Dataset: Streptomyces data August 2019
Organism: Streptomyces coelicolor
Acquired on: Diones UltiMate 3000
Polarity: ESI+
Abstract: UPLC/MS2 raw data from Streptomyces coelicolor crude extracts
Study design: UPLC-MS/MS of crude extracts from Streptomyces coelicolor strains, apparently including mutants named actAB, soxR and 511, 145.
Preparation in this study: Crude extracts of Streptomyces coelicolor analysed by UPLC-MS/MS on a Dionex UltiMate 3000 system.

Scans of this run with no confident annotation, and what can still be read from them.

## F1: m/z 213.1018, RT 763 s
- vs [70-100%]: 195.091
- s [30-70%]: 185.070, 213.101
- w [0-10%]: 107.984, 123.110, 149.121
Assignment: C13H13N2O+; most likely C13H12N2O as [M+H]+. No structure assigned.
Peak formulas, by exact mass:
  185.070: C11H9N2O+ loss of C2H4
  195.091: C13H11N2+ loss of H2O
  213.101: C13H13N2O+ precursor

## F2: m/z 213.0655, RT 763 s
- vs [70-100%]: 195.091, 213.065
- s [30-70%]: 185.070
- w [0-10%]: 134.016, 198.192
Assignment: Composition C12H9N2O2+; not identified further. This scan alone may not settle the call.

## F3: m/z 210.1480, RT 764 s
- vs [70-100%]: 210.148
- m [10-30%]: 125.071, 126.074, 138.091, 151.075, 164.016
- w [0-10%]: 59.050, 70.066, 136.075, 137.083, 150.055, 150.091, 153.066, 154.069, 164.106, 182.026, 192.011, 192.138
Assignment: C12H20NO2+; most likely C12H19NO2 as [M+H]+. No structure assigned.

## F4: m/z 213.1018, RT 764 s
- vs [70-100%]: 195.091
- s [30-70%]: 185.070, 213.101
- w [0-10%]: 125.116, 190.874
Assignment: C13H13N2O+; most likely C13H12N2O as [M+H]+. No structure assigned.
Peak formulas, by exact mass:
  185.070: C11H9N2O+ loss of C2H4
  195.091: C13H11N2+ loss of H2O
  213.101: C13H13N2O+ precursor

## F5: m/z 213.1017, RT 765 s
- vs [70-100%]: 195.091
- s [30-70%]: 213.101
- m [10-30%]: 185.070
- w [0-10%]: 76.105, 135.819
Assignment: C13H13N2O+; most likely C13H12N2O as [M+H]+. No structure assigned.
Chance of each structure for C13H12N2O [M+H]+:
  Cordysinin C, CC(O)c1nccc2c1[nH]c1ccccc12, p=0.26
  none of these, p=0.74
Peak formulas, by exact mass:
  185.070: C11H9N2O+ loss of C2H4
  195.091: C13H11N2+ loss of H2O
  213.101: C13H13N2O+ precursor

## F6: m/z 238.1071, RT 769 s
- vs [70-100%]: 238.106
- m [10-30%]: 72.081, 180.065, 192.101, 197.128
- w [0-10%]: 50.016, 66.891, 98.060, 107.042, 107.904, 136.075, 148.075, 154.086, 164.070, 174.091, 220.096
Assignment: C12H16NO4+; most likely C12H15NO4 as [M+H]+. No structure assigned.
Peak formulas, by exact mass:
  72.081: C4H10N+
  98.060: C5H8NO+
  136.075: C8H10NO+
  148.075: C9H10NO+ loss of C3H6O3
  154.086: C8H12NO2+ loss of C4H4O2
  164.070: C9H10NO2+ loss of C3H6O2
  174.091: C11H12NO+ loss of CH2O2 + H2O
  180.065: C9H10NO3+ loss of C3H6O
  192.101: C11H14NO2+ loss of CH2O2
  220.096: C12H14NO3+ loss of H2O
  238.106: C12H16NO4+ precursor

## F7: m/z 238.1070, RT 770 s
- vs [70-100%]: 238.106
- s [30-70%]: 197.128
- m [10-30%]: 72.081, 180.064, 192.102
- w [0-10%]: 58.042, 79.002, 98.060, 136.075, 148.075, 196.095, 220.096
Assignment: C12H16NO4+; most likely C12H15NO4 as [M+H]+. No structure assigned.
Peak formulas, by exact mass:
  72.081: C4H10N+
  79.002: CH3O4+
  98.060: C5H8NO+
  136.075: C8H10NO+
  148.075: C9H10NO+ loss of C3H6O3
  180.064: C9H10NO3+ loss of C3H6O
  192.102: C11H14NO2+ loss of CH2O2
  196.095: C10H14NO3+ loss of C2H2O
  220.096: C12H14NO3+ loss of H2O
  238.106: C12H16NO4+ precursor

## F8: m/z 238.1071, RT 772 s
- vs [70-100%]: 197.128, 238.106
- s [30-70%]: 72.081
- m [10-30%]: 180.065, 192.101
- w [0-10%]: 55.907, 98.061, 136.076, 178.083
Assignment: C12H16NO4+; most likely C12H15NO4 as [M+H]+. No structure assigned.
Peak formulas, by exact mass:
  72.081: C4H10N+
  98.061: C5H8NO+
  136.076: C8H10NO+
  180.065: C9H10NO3+ loss of C3H6O
  192.101: C11H14NO2+ loss of CH2O2
  238.106: C12H16NO4+ precursor

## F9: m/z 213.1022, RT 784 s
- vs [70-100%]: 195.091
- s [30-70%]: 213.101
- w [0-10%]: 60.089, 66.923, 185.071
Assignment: C13H13N2O+; most likely C13H12N2O as [M+H]+. No structure assigned.
Chance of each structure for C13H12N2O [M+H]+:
  Cordysinin C, CC(O)c1nccc2c1[nH]c1ccccc12, p=0.18
  c1ccc2c3c4c(nc2c1)CCCC4ON3, p=0.14
  none of these, p=0.68
Peak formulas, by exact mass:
  185.071: C11H9N2O+ loss of C2H4
  195.091: C13H11N2+ loss of H2O
  213.101: C13H13N2O+ precursor

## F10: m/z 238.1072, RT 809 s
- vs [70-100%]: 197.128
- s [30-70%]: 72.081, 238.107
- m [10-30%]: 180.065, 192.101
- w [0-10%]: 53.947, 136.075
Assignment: C12H16NO4+; most likely C12H15NO4 as [M+H]+. No structure assigned.

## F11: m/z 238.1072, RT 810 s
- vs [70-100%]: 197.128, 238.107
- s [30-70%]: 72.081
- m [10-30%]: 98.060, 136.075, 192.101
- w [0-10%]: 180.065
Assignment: C12H16NO4+; most likely C12H15NO4 as [M+H]+. No structure assigned.

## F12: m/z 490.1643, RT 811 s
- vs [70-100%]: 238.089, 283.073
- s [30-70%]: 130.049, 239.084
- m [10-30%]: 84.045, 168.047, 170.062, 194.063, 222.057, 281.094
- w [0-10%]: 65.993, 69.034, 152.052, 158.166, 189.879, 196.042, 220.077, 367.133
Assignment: Fragments with one fitting formula: 158.166 C8H20N3+, 84.045 C4H6NO+. Commonly read as 84.045 (glutamate or glutamine fragment), though other structures fit.

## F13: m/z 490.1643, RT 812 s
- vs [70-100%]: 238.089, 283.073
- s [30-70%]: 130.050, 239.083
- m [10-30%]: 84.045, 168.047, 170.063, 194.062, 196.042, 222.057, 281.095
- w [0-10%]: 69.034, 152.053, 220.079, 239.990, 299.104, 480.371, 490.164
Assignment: Fragments with one fitting formula: 130.050 C5H8NO3+, 84.045 C4H6NO+, 69.034 C4H5O+.

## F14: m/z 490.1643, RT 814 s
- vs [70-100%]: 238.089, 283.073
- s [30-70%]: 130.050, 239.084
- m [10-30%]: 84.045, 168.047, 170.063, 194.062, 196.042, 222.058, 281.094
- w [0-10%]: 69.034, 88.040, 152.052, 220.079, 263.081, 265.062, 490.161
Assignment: Fragments with one fitting formula: 130.050 C5H8NO3+, 88.040 C3H6NO2+, 84.045 C4H6NO+.

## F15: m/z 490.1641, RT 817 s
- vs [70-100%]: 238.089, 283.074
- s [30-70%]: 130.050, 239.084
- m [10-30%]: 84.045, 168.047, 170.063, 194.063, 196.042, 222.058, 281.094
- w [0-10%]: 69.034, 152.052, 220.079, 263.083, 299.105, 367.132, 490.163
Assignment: Fragments with one fitting formula: 130.050 C5H8NO3+, 84.045 C4H6NO+.

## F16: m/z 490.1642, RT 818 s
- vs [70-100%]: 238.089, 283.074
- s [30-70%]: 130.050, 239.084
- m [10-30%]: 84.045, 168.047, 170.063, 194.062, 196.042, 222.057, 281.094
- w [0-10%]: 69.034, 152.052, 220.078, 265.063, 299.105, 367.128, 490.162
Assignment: Fragments with one fitting formula: 130.050 C5H8NO3+, 84.045 C4H6NO+, 69.034 C4H5O+.

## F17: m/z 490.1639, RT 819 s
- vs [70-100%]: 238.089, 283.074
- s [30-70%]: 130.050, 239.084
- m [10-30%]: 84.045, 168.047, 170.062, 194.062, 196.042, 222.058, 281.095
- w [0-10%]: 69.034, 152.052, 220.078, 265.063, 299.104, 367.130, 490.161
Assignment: Fragments with one fitting formula: 130.050 C5H8NO3+, 84.045 C4H6NO+.

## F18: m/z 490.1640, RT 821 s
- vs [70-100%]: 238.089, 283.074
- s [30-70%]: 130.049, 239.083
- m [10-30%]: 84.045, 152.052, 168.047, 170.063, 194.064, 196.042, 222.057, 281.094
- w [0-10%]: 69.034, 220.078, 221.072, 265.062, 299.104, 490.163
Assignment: Fragments with one fitting formula: 130.049 C5H8NO3+, 84.045 C4H6NO+.

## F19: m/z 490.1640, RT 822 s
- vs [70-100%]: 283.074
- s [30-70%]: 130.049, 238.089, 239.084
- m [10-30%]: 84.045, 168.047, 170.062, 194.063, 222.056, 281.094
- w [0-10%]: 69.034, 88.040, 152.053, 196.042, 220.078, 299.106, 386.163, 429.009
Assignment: Fragments with one fitting formula: 130.049 C5H8NO3+, 88.040 C3H6NO2+, 84.045 C4H6NO+.

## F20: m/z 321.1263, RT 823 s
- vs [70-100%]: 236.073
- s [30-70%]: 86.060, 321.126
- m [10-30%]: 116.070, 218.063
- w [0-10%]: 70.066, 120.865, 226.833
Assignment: Best ion formula, uncertain: C16H21N2O3S+.
Peak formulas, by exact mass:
  70.066: C4H8N+
  86.060: C4H8NO+
  116.070: C5H10NO2+
  218.063: C12H12NOS+
  236.073: C12H14NO2S+ loss of C4H7NO
  321.126: C16H21N2O3S+ precursor

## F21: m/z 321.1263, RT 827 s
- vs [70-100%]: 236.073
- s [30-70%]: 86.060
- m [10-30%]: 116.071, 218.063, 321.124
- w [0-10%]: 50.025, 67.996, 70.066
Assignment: Best ion formula, uncertain: C16H21N2O3S+.
Peak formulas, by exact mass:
  70.066: C4H8N+
  86.060: C4H8NO+
  116.071: C5H10NO2+
  218.063: C12H12NOS+
  236.073: C12H14NO2S+ loss of C4H7NO
  321.124: C16H21N2O3S+ precursor

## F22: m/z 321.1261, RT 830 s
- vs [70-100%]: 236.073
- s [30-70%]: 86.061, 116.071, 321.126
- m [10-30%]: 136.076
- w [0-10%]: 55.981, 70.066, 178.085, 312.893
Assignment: Best ion formula, uncertain: C16H21N2O3S+.
Peak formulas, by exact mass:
  70.066: C4H8N+
  86.061: C4H8NO+
  116.071: C5H10NO2+
  136.076: C8H10NO+
  178.085: C10H12NO2+
  236.073: C12H14NO2S+ loss of C4H7NO
  321.126: C16H21N2O3S+ precursor

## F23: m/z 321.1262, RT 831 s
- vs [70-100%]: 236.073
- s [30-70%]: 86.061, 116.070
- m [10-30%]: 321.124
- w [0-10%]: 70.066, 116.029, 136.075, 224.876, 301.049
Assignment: Best ion formula, uncertain: C16H21N2O3S+.
Peak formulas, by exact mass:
  70.066: C4H8N+
  86.061: C4H8NO+
  116.070: C5H10NO2+
  136.075: C8H10NO+
  236.073: C12H14NO2S+ loss of C4H7NO
  321.124: C16H21N2O3S+ precursor

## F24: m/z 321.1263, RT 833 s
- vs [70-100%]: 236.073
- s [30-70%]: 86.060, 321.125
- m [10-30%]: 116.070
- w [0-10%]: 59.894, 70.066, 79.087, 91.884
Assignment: Candidate ion formulas, none certain: C16H21N2O3S+ (score 0.54, explains 77%). The first would be C16H20N2O3S as [M+H]+. If C16H21N2O3S+: fragments: 236.073 C12H14NO2S+, 116.070 C5H10NO2+, 86.060 C4H8NO+, 70.066 C4H8N+.

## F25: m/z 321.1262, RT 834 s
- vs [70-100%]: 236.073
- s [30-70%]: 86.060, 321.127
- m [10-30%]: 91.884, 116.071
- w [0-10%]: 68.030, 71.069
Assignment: Fragments with one fitting formula: 116.071 C5H10NO2+, 86.060 C4H8NO+. Candidate ion formulas, none certain: C16H21N2O3S+ (score 0.30, explains 73%).
